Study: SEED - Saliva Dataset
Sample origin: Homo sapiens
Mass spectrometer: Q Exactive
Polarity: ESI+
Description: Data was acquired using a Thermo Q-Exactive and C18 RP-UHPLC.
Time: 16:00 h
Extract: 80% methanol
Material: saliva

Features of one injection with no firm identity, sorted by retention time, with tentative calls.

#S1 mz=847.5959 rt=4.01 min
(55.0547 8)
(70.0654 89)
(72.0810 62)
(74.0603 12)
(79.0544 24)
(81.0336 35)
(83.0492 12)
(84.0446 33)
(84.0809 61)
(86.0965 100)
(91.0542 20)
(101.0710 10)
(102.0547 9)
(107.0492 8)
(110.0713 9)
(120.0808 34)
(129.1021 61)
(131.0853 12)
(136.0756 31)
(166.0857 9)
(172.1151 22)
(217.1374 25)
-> By mass alone: 136.0756 C8H10NO+, 131.0853 C10H11+, 129.1021 C6H13N2O+, 120.0808 C8H10N+, 110.0713 C5H8N3+, 107.0492 C7H7O+, 102.0547 C4H8NO2+, 101.0710 C4H9N2O+, 91.0542 C7H7+, 86.0965 C5H12N+, 84.0809 C5H10N+, 84.0446 C4H6NO+, 83.0492 C5H7O+, 81.0336 C5H5O+, 79.0544 C6H7+, 74.0603 C3H8NO+, 72.0810 C4H10N+, 70.0654 C4H8N+, 55.0547 C4H7+. No formula scored well. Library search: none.

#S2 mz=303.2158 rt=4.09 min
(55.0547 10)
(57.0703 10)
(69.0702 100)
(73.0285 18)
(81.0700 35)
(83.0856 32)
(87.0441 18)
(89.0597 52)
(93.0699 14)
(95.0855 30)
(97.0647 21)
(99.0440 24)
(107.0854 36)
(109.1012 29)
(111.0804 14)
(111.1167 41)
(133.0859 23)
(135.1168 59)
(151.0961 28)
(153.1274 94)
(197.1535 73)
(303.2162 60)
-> Best ion formula, uncertain: C16H31O5+. This ion alone may not settle the call. (p = 0.83).
Peak assignments: 55.0547 C4H7+; 57.0703 C4H9+; 69.0702 C5H9+; 73.0285 C3H5O2+; 81.0700 C6H9+; 83.0856 C6H11+; 87.0441 C4H7O2+; 89.0597 C4H9O2+; 93.0699 C7H9+; 95.0855 C7H11+; 97.0647 C6H9O+; 99.0440 C5H7O2+; 107.0854 C8H11+ (loss of C8H20O5); 109.1012 C8H13+ (loss of C8H18O5); 111.0804 C7H11O+ (loss of C9H20O4); 111.1167 C8H15+ (loss of C8H16O5); 133.0859 C6H13O3+ (loss of C10H18O2); 135.1168 C10H15+ (loss of C6H16O5); 151.0961 C6H15O4+ (loss of C10H16O); 153.1274 C10H17O+ (loss of C6H14O4); 197.1535 C12H21O2+ (loss of C4H10O3); 303.2162 C16H31O5+ (precursor)

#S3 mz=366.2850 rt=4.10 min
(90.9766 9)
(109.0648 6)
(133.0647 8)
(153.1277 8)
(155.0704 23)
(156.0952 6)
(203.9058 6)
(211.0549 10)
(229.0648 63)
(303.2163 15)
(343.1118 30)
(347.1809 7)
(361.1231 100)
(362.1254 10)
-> By mass alone: 155.0704 C8H11O3+, 153.1277 C10H17O+, 109.0648 C7H9O+. No formula scored well. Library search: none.

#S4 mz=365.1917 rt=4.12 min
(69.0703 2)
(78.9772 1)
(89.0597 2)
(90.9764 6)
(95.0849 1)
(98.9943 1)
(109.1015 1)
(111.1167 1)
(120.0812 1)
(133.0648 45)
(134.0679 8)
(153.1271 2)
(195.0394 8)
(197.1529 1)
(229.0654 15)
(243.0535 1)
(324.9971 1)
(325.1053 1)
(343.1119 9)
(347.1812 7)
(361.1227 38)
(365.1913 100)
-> Neutral losses: H2O to 347.1812. By mass alone: 153.1271 C10H17O+, 89.0597 C4H9O2+, 69.0703 C5H9+. No formula scored well. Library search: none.

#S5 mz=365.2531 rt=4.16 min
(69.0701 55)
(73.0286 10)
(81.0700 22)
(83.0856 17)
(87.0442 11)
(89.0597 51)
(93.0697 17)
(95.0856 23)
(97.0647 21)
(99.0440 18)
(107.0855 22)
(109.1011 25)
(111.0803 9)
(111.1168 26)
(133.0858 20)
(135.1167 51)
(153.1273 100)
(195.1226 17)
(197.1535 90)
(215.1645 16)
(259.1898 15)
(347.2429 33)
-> Tentatively O=C(CCCCCCCCCO)OCCOCCOCCOCCO or a related isomer (C18H36O7, [M+H]+). (p = 0.50).
Candidates for C18H36O7 [M+H]+, with the chance of each: 0.32 O=C(CCCCCCCCCO)OCCOCCOCCOCCO; 0.68 other
Peak assignments: 69.0701 C5H9+; 73.0286 C3H5O2+; 81.0700 C6H9+; 83.0856 C6H11+; 87.0442 C4H7O2+; 89.0597 C4H9O2+; 93.0697 C7H9+; 95.0856 C7H11+; 97.0647 C6H9O+; 99.0440 C5H7O2+; 107.0855 C8H11+; 109.1011 C8H13+; 111.0803 C7H11O+; 111.1168 C8H15+; 133.0858 C6H13O3+; 135.1167 C10H15+; 153.1273 C10H17O+; 195.1226 C8H19O5+ (loss of C10H18O2); 197.1535 C12H21O2+ (loss of C6H16O5); 215.1645 C12H23O3+ (loss of C6H14O4); 259.1898 C14H27O4+ (loss of C4H10O3); 347.2429 C18H35O6+ (loss of H2O)

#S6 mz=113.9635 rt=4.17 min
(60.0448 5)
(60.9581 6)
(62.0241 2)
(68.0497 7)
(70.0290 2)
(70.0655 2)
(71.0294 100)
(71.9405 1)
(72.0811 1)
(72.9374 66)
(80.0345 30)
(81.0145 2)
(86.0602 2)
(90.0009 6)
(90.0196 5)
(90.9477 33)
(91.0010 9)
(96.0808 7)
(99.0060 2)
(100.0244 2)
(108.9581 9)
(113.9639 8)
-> Reads as iron adduct ion (FeC2H4NO+). This scan alone may not settle the call. (p = 0.95)

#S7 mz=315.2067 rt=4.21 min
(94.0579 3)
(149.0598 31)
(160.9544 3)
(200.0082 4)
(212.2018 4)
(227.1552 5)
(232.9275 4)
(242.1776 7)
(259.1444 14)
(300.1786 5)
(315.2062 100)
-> Best ion formula, uncertain: C19H27N2O2+. (p = 0.86).
Peak assignments: 149.0598 C9H9O2+ (loss of C10H18N2); 227.1552 C15H19N2+ (loss of C4H8O2); 242.1776 C16H22N2+•; 259.1444 C15H19N2O2+ (loss of C4H8); 315.2062 C19H27N2O2+ (precursor)

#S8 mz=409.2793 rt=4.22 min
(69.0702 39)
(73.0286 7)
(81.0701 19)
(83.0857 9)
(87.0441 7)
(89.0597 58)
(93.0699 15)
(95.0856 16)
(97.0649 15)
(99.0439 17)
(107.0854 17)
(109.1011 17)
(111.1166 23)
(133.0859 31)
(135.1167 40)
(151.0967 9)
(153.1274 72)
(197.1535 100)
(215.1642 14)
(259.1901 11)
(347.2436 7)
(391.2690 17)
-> Tentatively CCCCCCCC(=O)OCCOCCOCCOCCOCCOCCO or a related isomer (C20H40O8, [M+H]+). (p = 0.50).
Peak assignments: 69.0702 C5H9+; 73.0286 C3H5O2+; 81.0701 C6H9+; 83.0857 C6H11+; 87.0441 C4H7O2+; 89.0597 C4H9O2+; 93.0699 C7H9+; 95.0856 C7H11+; 97.0649 C6H9O+; 99.0439 C5H7O2+; 107.0854 C8H11+; 109.1011 C8H13+; 111.1166 C8H15+; 133.0859 C6H13O3+; 135.1167 C10H15+; 151.0967 C6H15O4+; 153.1274 C10H17O+; 197.1535 C12H21O2+; 215.1642 C12H23O3+ (loss of C8H18O5); 259.1901 C14H27O4+ (loss of C6H14O4); 347.2436 C18H35O6+ (loss of C2H6O2); 391.2690 C20H39O7+ (loss of H2O)
